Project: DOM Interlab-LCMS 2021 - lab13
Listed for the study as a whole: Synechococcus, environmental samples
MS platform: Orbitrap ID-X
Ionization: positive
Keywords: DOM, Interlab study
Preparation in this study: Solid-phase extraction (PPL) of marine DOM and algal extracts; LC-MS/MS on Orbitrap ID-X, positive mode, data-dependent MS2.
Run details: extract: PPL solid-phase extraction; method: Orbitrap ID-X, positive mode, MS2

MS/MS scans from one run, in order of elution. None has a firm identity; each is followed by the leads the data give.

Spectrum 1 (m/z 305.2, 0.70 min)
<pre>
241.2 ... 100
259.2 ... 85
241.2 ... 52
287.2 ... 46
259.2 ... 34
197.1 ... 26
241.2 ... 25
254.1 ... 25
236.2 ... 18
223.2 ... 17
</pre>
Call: Tentative composition C13H25N2O4S+. This spectrum alone may not be enough to confirm it.

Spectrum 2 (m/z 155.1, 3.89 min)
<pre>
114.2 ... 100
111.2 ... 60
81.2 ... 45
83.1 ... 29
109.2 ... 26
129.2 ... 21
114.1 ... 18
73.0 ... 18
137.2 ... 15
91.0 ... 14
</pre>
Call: Tentative composition C10H19O+. This spectrum alone may not be enough to confirm it.
